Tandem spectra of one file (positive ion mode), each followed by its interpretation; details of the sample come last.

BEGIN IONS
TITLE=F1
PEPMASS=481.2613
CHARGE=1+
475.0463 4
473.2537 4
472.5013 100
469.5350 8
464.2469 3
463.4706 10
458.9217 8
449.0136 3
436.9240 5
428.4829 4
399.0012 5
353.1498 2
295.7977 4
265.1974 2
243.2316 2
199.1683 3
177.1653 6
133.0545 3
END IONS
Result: Tentative composition C20H42NaO11+. This ion alone may not settle the call. tR 2.5 min.

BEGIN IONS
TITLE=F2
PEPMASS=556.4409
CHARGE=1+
371.2274 19 C16H35O9+ (C12H27N lost)
327.2011 6 C14H31O8+
283.1751 4
239.1490 2
221.1382 4
177.1120 30 C8H17O4+
133.0858 100 C6H13O3+
131.0703 2
END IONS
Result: Tentatively Octaethylene glycol monododecyl ether, CCCCCCCCCCCCOCCOCCOCCOCCOCCOCCOCCOCCO or a related isomer (C28H58O9, [M+NH4]+). Likely class: Organooxygen compounds. tR 6.9 min.
Possible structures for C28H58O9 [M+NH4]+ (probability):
  Octaethylene glycol monododecyl ether, CCCCCCCCCCCCOCCOCCOCCOCCOCCOCCOCCOCCO (0.68)
  something else (0.32)

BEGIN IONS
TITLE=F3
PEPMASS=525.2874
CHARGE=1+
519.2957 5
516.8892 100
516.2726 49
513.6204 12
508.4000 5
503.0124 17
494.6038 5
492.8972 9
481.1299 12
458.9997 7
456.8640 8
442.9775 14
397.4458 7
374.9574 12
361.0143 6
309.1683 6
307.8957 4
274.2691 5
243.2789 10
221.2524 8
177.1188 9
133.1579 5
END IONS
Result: Ion formula C22H46NaO12+; adduct and structure open. This ion alone may not settle the call. tR 2.5 min.

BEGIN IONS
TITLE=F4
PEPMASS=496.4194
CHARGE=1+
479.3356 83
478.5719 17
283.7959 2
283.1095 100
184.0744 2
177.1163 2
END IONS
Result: Ion formula C26H58NO7+; adduct and structure open. A better scan would help confirm this. Some main peaks are unassigned, so the spectrum may be mixed. tR 8.4 min.

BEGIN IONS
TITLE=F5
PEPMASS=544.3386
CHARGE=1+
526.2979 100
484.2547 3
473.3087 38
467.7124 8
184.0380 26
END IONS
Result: Ion formula C28H51NO7P+; adduct and structure open. A better scan would help confirm this. Some main peaks are unassigned, so the spectrum may be mixed. tR 6.7 min.

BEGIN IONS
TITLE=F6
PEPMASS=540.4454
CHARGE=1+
327.2012 32 C14H31O8+
283.1750 7 C12H27O7+
239.1490 6 C10H23O6+
221.1384 4
195.1228 3
177.1121 27
133.0858 100
END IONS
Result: Tentatively CCCCCCCCCCCCCCOCCOCCOCCOCCOCCOCCOCCO or a related isomer (C28H58O8, [M+NH4]+). Likely class: Organooxygen compounds. tR 8.4 min.
Possible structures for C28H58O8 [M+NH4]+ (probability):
  CCCCCCCCCCCCCCOCCOCCOCCOCCOCCOCCOCCO (0.51)
  CCCCCCCCCCCCC(C)OCCOCCOCCOCCOCCOCCOCCO (in silico) (0.03)
  something else (0.46)

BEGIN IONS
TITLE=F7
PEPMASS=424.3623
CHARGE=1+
239.1490 77 C10H23O6+ (C12H27N lost)
195.1227 10 C8H19O5+
177.1120 18
151.0964 11 C6H15O4+
133.0858 100
END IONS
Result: Likely Laureth-5, CCCCCCCCCCCCOCCOCCOCCOCCOCCO or a close isomer (C22H46O6, [M+NH4]+). Likely class: Organooxygen compounds. tR 7.2 min.
Possible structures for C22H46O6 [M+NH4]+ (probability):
  Laureth-5, CCCCCCCCCCCCOCCOCCOCCOCCOCCO (0.44)
  CCCCCCCCCCC(C)OCCOCCOCCOCCOCCO (0.17)
  CCCCCCCCCC(CC)OCCOCCOCCOCCOCCO (0.04)
  CCCCCCCC(CCCC)OCCOCCOCCOCCOCCO (0.03)
  something else (0.32)

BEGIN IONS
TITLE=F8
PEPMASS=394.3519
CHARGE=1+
394.3467 9
376.3246 8
245.7805 5
233.1826 5
222.8671 5
209.1384 100 C9H21O5+ (C12H27N lost)
195.1226 89 C8H19O5+ (C13H29N lost)
177.1126 18
151.0966 12 C6H15O4+
147.1015 26 C7H15O3+
144.8494 5
133.0859 94
103.0752 99 C5H11O2+
END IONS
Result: Likely formula C21H44O5 ([M+NH4]+, ion C21H48NO5+). tR 8.0 min.

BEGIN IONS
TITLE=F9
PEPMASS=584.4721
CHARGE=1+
371.2276 17 C16H35O9+
327.2014 5 C14H31O8+
283.1752 4
239.1491 2
221.1385 4
177.1121 31 C8H17O4+
133.0859 100 C6H13O3+
131.0704 2
END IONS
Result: Tentative composition C30H66NO9+. Likely class: Organooxygen compounds. tR 8.1 min.
Possible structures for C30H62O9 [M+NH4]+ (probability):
  CCCCCCCCCCCCCCOCCOCCOCCOCCOCCOCCOCCOCCO (0.47)
  something else (0.53)

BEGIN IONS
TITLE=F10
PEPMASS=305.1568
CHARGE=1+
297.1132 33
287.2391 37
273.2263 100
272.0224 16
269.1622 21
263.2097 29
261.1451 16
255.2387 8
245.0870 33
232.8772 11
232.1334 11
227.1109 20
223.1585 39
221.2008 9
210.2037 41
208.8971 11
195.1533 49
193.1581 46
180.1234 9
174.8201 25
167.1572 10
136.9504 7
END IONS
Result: Tentative composition C12H26NaO7+. This ion alone may not settle the call. Some main peaks are unassigned, so the spectrum may be mixed. tR 2.6 min.

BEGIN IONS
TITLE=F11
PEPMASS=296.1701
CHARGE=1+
296.1694 19 C12H26NO7+ precursor
279.1437 65 C12H23O7+ (NH3 lost)
251.1488 55 C11H23O6+ (CH3NO lost)
235.1177 3
207.1228 5 C9H19O5+ (C3H7NO2 lost)
191.0913 20 C8H15O5+ (C4H11NO2 lost)
177.1120 31 C8H17O4+ (C4H9NO3 lost)
175.0964 35 C8H15O4+ (C4H11NO3 lost)
165.1119 11 C7H17O4+ (C5H9NO3 lost)
163.0965 14 C7H15O4+ (C5H11NO3 lost)
147.0651 26 C6H11O4+ (C6H15NO3 lost)
133.0858 34 C6H13O3+ (C6H13NO4 lost)
131.0702 46 C6H11O3+ (C6H15NO4 lost)
121.0857 3
119.0702 3
103.0752 6 C5H11O2+ (C7H15NO5 lost)
103.0387 100 C4H7O3+ (C8H19NO4 lost)
END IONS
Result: Tentatively 1,4,7,10,13,16-hexaoxacyclooctadecan-2-one, O=C1COCCOCCOCCOCCOCCO1 (C12H22O7, [M+NH4]+). tR 2.8 min.
Possible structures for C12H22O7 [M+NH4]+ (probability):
  1,4,7,10,13,16-hexaoxacyclooctadecan-2-one, O=C1COCCOCCOCCOCCOCCO1 (0.52)
  2-(1,4,7,10,13-pentaoxacyclopentadec-2-yl)acetic acid, O=C(O)CC1COCCOCCOCCOCCO1 (0.06)
  something else (0.42)

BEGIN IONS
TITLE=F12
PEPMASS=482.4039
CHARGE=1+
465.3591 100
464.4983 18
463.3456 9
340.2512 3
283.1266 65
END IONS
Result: Ion formula C25H56NO7+; adduct and structure open. A better scan would help confirm this. Some main peaks are unassigned, so the spectrum may be mixed. tR 7.8 min.

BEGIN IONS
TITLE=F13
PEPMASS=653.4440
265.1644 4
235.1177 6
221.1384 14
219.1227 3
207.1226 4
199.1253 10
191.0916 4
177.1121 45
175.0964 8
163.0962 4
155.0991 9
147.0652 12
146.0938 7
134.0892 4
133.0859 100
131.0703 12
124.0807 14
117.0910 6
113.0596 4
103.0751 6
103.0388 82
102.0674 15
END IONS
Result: Low-mass fragments fit 147.0652 C6H11O4+, 133.0859 C6H13O3+, 131.0703 C6H11O3+, 117.0910 C6H13O2+, 103.0751 C5H11O2+, 103.0388 C4H7O3+. Possible markers: 133.0859 (polyethylene glycol unit). tR 5.4 min.

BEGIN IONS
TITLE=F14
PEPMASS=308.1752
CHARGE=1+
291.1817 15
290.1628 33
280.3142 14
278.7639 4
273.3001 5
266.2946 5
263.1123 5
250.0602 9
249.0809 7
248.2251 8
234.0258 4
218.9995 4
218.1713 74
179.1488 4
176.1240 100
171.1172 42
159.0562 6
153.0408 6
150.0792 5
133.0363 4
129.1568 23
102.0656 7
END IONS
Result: Low-mass fragments fit 171.1172 C13H15+, 102.0656 C3H8N3O+. tR 3.2 min.

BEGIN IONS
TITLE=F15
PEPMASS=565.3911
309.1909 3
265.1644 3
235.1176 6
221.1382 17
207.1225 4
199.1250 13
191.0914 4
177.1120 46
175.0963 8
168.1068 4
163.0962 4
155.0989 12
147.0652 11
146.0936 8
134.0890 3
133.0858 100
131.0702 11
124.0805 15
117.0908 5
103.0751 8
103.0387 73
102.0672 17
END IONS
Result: Low-mass fragments fit 147.0652 C6H11O4+, 133.0858 C6H13O3+, 131.0702 C6H11O3+, 103.0751 C5H11O2+, 103.0387 C4H7O3+. Possible markers: 133.0858 (polyethylene glycol unit). tR 5.6 min.

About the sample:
Sample origin: Homo sapiens
Study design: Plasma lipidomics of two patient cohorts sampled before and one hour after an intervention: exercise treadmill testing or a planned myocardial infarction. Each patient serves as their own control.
Sample: extract: modified Folch chloroform/methanol; method: LC-MS positive mode, Orbitrap Velos, CSH column; material: plasma
Dataset: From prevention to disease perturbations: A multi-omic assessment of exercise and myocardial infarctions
